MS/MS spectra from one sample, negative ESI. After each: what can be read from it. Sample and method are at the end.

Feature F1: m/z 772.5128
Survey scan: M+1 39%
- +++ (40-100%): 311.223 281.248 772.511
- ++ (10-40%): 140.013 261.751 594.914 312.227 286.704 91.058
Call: Best ion formula, uncertain: C41H75NO10P-. It comes off at 314 s. CE 30.
Fragment ions: 140.013 C2H7NO4P- | 281.248 C18H33O2- | 311.223 C18H31O4- | 772.511 C41H75NO10P- (precursor)

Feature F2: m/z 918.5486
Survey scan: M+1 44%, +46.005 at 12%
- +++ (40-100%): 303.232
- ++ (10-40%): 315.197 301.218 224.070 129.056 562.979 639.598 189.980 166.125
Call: Best ion formula, uncertain: C50H81NO12P-. A better scan would help confirm this. It comes off at 314 s. CE 30.
Structure candidates for C48H79NO10P [M+CH3COO]-, most likely first: CCCCCC=CCC=CCC=CCC=CCCCC(=O)OC(COC(=O)CCCC=CCC1C=CC(=O)C1C=CC(O)CCCCC)COP(=O)(O)OCC[N+](C)(C)C (0.08) | CCC=CCC=CCC=CCC=CCCCCCCC(=O)OCC(COP(=O)(O)OCC[N+](C)(C)C)OC(=O)CCCC=CCC1C=CC(=O)C1C=CC(O)CCCCC (0.06) | none of these (0.86)
Fragment ions: 129.056 C6H9O3- | 224.070 C7H15NO5P- | 303.232 C20H31O2- | 315.197 C20H27O3-

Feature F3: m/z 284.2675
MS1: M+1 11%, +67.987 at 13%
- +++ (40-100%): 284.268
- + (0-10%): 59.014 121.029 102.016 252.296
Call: Composition C18H35O2-; not identified further. What was isolated is the M+1 isotope of that ion. It comes off at 315 s. CE 30.

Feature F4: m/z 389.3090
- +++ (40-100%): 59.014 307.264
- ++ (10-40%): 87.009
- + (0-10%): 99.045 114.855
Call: Tentative formulas, best first: C22H45O3S- (91% of fragment height). The first would be C22H46O3S as [M-H]-. If C22H45O3S-: main product ions: 307.264 C20H35O2-, 99.045 C5H7O2-, 87.009 C3H3O3-, 59.014 C2H3O2-. The spectrum may be mixed. It comes off at 315 s. CE 30.

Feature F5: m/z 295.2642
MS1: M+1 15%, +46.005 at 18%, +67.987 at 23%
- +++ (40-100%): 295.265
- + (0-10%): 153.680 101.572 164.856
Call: Best ion formula, uncertain: C19H35O2-. A better scan would help confirm this. It comes off at 315 s. CE 30.

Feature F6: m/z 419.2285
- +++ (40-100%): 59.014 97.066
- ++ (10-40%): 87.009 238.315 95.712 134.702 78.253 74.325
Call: Best ion formula, uncertain: C20H35O9-. The spectrum may be mixed. It comes off at 315 s. CE 30.
Fragment ions: 59.014 C2H3O2- | 87.009 C3H3O3- | 97.066 C6H9O-

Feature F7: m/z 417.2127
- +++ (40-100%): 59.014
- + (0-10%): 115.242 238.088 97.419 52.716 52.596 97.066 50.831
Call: Best ion formula, uncertain: C20H33O9-. The spectrum may be mixed. It comes off at 315 s. CE 30.
Fragment ions: 59.014 C2H3O2- | 97.066 C6H9O-

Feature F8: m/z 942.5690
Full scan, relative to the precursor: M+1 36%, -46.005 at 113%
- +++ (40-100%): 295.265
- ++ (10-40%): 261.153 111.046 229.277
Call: Best ion formula, uncertain: C49H85NO14P-. This ion alone may not settle the call. It comes off at 315 s. CE 30.
Fragment ions: 111.046 C6H7O2- | 261.153 C19H19N-• | 295.265 C19H35O2-

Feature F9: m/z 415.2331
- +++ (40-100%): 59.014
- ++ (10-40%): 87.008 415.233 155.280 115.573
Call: Composition C21H35O8-; not identified further. The spectrum may be mixed. It comes off at 315 s. CE 30.
Fragment ions: 59.014 C2H3O2- | 87.008 C3H3O3- | 415.233 C21H35O8- (precursor)

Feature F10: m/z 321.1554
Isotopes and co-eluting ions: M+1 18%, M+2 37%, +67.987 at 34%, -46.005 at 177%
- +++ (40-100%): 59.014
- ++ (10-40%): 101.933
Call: Composition C14H25O8-; not identified further. A better scan would help confirm this. It comes off at 316 s. CE 30.
Fragment ions: 59.014 C2H3O2-

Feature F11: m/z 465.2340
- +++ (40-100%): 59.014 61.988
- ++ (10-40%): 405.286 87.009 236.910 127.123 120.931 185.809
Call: Best ion formula, uncertain: C21H37O11-. This ion alone may not settle the call. Much of the strong signal is not assigned to this ion. The spectrum may be mixed. It comes off at 316 s. CE 30.

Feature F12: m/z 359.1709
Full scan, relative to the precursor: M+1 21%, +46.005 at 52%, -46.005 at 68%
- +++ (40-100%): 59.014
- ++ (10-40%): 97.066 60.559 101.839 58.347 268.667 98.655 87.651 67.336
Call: Composition C17H27O8-; not identified further. It comes off at 317 s. CE 30.
Fragment ions: 59.014 C2H3O2- | 97.066 C6H9O-

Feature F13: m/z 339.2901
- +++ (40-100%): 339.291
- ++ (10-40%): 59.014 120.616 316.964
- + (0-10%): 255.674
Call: Best ion formula, uncertain: C21H39O3-. A better scan would help confirm this. The spectrum may be mixed. It comes off at 317 s. CE 30.

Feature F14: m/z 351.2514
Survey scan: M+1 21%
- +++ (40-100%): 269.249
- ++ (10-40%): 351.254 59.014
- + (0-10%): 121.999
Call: C19H36NaO4-; most likely C18H36O2 as [M-H+HCOONa]-. No structure assigned. This ion alone may not settle the call. It comes off at 317 s. CE 30.
Fragment ions: 59.014 C2H3O2- | 269.249 C17H33O2- | 351.254 C19H36NaO4- (precursor)

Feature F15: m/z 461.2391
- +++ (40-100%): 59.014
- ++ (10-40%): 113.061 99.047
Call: Composition C22H37O10-; not identified further. A better scan would help confirm this. The spectrum may be mixed. It comes off at 317 s. CE 30.
Fragment ions: 59.014 C2H3O2- | 113.061 C6H9O2-

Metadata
Species: Caenorhabditis elegans
Instrument: Thermo Orbitrap ID-X Tribrid
Time: day 1 adult
Genotype: wild type
Medium: NGM plates with OP50, 51 mM NaCl
Method: negative mode lipidomics, C18
Material: whole worms (day 1 adults)
Sample metadata: sample source: C.Elegans tissue
Title: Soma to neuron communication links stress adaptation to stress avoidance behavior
